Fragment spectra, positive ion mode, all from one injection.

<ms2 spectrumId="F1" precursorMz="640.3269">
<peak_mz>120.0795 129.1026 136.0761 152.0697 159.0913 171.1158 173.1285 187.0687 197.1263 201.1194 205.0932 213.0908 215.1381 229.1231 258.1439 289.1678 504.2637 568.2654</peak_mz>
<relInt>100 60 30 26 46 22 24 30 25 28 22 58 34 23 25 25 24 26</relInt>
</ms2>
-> Low-mass fragments fit 159.0913 C10H11N2+, 136.0761 C8H10NO+. Possible markers: 159.0913 (tryptophan immonium), 136.0761 (tyrosine immonium). No confident formula. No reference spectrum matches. Elutes at 4.5 min.

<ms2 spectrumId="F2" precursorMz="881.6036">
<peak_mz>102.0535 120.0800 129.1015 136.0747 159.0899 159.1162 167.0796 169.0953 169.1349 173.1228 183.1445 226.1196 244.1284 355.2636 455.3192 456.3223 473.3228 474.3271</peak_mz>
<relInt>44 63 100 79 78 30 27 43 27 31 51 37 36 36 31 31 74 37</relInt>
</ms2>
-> Low-mass fragments fit 159.1162 C12H15+, 120.0800 C8H10N+, 102.0535 C4H8NO2+. Possible markers: 120.0800 (phenylalanine immonium). No confident formula. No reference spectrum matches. Elutes at 6.6 min.

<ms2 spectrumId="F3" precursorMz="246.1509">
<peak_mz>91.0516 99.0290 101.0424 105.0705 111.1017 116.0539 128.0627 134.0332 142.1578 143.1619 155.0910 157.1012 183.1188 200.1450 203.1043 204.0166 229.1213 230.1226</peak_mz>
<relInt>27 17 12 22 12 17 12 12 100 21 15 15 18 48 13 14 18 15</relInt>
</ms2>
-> Ion formula probably C12H24NO2S+. This scan alone may not settle the call. Some main peaks are unassigned, so the spectrum may be mixed. Elutes at 6.0 min.

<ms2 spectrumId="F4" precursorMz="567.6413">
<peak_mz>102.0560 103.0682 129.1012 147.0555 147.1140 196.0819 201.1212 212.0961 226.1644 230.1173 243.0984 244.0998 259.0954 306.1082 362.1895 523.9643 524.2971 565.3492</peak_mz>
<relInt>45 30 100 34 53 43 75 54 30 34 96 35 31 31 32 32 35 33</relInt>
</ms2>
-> No confident formula. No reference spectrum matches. Elutes at 4.8 min.

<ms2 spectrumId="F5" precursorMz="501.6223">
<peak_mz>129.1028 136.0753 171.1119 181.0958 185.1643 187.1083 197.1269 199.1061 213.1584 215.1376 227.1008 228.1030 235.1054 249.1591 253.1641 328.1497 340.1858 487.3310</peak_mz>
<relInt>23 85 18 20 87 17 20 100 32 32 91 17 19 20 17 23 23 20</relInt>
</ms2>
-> No confident formula. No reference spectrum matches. Elutes at 4.3 min.

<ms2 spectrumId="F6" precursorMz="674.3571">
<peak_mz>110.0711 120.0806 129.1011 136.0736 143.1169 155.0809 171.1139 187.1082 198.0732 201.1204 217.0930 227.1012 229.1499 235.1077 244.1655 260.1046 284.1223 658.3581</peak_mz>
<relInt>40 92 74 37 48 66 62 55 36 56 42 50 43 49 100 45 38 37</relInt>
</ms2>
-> Low-mass fragments fit 120.0806 C8H10N+. Possible markers: 120.0806 (phenylalanine immonium). No confident formula. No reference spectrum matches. Elutes at 4.7 min.

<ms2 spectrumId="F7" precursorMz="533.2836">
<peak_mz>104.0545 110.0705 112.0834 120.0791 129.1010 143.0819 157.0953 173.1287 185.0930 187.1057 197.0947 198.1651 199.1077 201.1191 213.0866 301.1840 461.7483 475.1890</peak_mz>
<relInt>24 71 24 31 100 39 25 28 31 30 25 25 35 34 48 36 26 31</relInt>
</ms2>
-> Low-mass fragments fit 110.0705 C5H8N3+. Possible markers: 110.0705 (histidine immonium). No confident formula. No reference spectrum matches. Elutes at 4.5 min.

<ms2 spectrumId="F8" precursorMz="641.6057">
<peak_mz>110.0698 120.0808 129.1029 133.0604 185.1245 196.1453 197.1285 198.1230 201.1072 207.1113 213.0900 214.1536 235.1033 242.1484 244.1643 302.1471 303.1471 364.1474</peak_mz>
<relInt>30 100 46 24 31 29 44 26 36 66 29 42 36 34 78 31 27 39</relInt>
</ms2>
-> Low-mass fragments fit 120.0808 C8H10N+. Possible markers: 120.0808 (phenylalanine immonium). No confident formula. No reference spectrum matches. Elutes at 4.3 min.

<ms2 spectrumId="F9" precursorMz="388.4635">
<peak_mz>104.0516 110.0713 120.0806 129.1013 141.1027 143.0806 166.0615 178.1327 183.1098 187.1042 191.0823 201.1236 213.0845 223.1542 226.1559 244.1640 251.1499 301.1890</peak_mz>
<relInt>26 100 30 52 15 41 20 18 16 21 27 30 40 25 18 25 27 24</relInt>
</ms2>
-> Low-mass fragments fit 143.0806 C6H11N2O2+, 141.1027 C7H13N2O+, 120.0806 C8H10N+. Possible markers: 120.0806 (phenylalanine immonium). No confident formula. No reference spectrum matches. Elutes at 4.2 min.

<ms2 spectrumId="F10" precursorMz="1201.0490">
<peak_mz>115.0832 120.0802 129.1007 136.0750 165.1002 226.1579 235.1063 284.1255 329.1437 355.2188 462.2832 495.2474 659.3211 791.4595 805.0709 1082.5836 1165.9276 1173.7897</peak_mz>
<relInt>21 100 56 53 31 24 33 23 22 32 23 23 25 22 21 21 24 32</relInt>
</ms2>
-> Low-mass fragments fit 120.0802 C8H10N+. Possible markers: 120.0802 (phenylalanine immonium). No confident formula. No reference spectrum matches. Elutes at 6.7 min.

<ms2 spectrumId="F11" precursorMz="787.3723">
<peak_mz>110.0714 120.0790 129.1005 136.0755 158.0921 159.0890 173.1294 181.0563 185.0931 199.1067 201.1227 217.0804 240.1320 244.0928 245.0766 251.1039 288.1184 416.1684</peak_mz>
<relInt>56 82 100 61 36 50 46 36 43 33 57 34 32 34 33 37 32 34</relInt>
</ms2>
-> No confident formula. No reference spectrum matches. Elutes at 5.9 min.

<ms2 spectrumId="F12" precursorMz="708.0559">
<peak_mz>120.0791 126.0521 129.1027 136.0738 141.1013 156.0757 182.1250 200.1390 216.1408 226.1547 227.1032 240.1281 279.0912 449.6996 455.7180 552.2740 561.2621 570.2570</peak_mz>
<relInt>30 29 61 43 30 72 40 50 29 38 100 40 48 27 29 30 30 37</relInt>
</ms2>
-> Low-mass fragments fit 156.0757 C6H10N3O2+. No confident formula. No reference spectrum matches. Elutes at 4.1 min.

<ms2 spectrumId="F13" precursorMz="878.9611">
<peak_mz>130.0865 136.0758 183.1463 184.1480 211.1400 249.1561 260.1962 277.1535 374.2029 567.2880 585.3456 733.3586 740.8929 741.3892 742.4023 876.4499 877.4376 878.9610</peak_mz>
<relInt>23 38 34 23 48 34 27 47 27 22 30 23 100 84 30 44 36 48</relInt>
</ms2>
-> Low-mass fragments fit 136.0758 C8H10NO+, 130.0865 C6H12NO2+. Possible markers: 136.0758 (tyrosine immonium). No confident formula. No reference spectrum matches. Elutes at 4.2 min.

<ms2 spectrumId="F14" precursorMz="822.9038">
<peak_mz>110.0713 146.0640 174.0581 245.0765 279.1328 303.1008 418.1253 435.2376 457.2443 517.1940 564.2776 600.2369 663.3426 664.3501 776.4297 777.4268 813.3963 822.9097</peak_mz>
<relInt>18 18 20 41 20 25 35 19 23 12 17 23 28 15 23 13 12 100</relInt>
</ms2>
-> No confident formula. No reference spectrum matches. Elutes at 5.0 min.

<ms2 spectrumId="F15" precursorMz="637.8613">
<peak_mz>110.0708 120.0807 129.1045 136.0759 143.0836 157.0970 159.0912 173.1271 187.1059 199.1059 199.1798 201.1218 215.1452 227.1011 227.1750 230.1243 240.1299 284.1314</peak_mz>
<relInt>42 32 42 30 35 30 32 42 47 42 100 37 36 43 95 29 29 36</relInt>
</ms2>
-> Low-mass fragments fit 159.0912 C10H11N2+, 136.0759 C8H10NO+, 120.0807 C8H10N+. Possible markers: 159.0912 (tryptophan immonium), 136.0759 (tyrosine immonium), 120.0807 (phenylalanine immonium). No confident formula. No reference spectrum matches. Elutes at 4.9 min.

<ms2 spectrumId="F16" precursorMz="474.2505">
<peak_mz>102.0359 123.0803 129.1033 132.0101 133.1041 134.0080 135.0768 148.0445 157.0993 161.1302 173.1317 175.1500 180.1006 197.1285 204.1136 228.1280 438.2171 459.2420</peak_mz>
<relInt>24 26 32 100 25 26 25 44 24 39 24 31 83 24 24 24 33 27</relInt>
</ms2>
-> Low-mass fragments fit 173.1317 C13H17+. No confident formula. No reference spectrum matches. Elutes at 5.3 min.

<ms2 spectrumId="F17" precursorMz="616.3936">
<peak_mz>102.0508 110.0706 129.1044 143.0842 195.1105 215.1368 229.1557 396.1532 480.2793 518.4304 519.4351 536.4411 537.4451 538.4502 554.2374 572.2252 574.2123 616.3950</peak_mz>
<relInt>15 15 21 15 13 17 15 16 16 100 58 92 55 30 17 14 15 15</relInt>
<ion>"" "C5H8N3+" "" "C11H11+" "" "" "C11H21N2O3+" "" "" "C31H56N3O3+ (loss of H2O4S)" "C31H57N3O3+•" "C31H58N3O4+ (loss of SO3)" "" "" "" "" "" "C31H58N3O7S+ (precursor)"</ion>
</ms2>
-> Ion C31H58N3O7S+, likely [M+H]+ of C31H57N3O7S; structure open. This scan alone may not settle the call. Elutes at 5.1 min.

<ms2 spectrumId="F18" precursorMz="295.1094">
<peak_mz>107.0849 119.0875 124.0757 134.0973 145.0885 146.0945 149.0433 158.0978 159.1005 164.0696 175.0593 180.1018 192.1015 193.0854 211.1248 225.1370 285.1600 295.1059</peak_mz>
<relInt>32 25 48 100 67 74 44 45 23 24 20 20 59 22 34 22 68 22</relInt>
<ion>"C8H11+ (loss of C6H8N2O3S)" "C6H15S+ (loss of C8H4N2O3)" "C7H10NO+ (loss of C7H9NO2S)" "" "C10H11N+•" "" "" "" "C8H15O3+ (loss of C6H4N2S)" "C9H10NO2+ (loss of C5H9NOS)" "" "C10H14NO2+ (loss of C4H5NOS)" "C11H14NO2+ (loss of C3H5NOS)" "C11H13O3+ (loss of C3H6N2S)" "C11H19N2S+ (loss of C3O3)" "" "" ""</ion>
</ms2>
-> Ion C14H19N2O3S+, likely [M+H]+ of C14H18N2O3S; structure open. This scan alone may not settle the call. Elutes at 5.2 min.

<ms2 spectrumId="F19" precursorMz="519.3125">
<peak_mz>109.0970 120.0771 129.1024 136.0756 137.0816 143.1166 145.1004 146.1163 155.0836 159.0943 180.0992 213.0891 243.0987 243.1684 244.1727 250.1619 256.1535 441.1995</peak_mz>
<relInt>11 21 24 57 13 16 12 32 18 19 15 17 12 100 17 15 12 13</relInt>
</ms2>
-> Low-mass fragments fit 145.1004 C11H13+. No confident formula. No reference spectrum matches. Elutes at 4.9 min.

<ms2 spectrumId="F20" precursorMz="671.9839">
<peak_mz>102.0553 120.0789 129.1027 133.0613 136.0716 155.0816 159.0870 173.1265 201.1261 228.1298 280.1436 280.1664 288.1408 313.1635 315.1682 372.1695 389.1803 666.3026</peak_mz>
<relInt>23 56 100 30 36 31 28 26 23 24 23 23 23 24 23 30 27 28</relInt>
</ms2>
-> Low-mass fragments fit 102.0553 C4H8NO2+. No confident formula. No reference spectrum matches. Elutes at 5.0 min.

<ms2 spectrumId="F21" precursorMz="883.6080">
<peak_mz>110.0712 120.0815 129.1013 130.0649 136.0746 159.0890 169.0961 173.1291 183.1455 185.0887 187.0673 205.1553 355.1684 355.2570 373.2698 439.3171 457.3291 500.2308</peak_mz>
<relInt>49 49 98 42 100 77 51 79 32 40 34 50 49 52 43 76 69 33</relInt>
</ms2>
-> Low-mass fragments fit 130.0649 C9H8N+, 120.0815 C8H10N+. Possible markers: 130.0649 (indole methylene), 120.0815 (phenylalanine immonium). No confident formula. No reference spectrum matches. Elutes at 6.4 min.

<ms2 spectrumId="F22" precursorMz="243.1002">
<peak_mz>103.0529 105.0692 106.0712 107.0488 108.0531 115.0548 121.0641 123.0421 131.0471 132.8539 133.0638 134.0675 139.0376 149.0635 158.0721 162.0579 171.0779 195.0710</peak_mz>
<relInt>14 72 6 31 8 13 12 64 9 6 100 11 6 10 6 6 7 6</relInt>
<ion>"C8H7+ (loss of C7H8O3)" "C8H9+ (loss of C7H6O3)" "" "C7H7O+ (loss of C8H8O2)" "" "C9H7+ (loss of C6H8O3)" "C8H9O+ (loss of C7H6O2)" "" "" "" "C9H9O+ (loss of C6H6O2)" "" "C7H7O3+ (loss of C8H8)" "" "" "" "" ""</ion>
</ms2>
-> [M+H]+ of C15H14O3; best candidate, uncertain: Equol, Oc1ccc(C2COc3cc(O)ccc3C2)cc1. Likely class: Isoflavonoids. Elutes at 5.6 min.
Candidates for C15H14O3 [M+H]+, with the chance of each: Equol, Oc1ccc(C2COc3cc(O)ccc3C2)cc1: 60%; 3-(3-hydroxyphenyl)-3,4-dihydro-2H-1-benzopyran-7-ol, Oc1cccc(C2COc3cc(O)ccc3C2)c1: 4%; not listed: 36%

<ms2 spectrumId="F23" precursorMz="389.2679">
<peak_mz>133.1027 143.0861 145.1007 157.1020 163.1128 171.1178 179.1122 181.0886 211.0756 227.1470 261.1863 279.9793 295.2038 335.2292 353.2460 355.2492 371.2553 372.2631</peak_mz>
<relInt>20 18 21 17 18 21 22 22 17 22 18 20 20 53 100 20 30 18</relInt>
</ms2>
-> Ion formula C24H37O4+; adduct and structure open. Some main peaks are unassigned, so the spectrum may be mixed. Elutes at 5.5 min.

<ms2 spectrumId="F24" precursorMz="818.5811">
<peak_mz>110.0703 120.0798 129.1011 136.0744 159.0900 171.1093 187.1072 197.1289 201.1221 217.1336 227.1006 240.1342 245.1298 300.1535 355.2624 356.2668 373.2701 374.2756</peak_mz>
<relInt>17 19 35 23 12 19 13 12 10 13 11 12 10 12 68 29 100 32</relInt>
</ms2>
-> Low-mass fragments fit 120.0798 C8H10N+. Possible markers: 120.0798 (phenylalanine immonium). No confident formula. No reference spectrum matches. Elutes at 6.8 min.

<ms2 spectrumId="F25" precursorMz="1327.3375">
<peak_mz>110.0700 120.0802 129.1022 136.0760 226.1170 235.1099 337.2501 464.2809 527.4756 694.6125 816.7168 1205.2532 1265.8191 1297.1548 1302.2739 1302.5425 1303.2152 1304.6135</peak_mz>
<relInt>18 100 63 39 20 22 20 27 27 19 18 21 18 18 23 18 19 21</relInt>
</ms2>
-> Low-mass fragments fit 136.0760 C8H10NO+, 120.0802 C8H10N+. Possible markers: 136.0760 (tyrosine immonium), 120.0802 (phenylalanine immonium). No confident formula. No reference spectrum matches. Elutes at 6.6 min.

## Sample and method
Organism or sample type: Mus musculus
Instrument: maXis
Preparation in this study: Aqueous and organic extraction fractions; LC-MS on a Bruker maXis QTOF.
Extract: aqueous
Dataset: Mouse dataset
Keywords: Mouse
MassIVE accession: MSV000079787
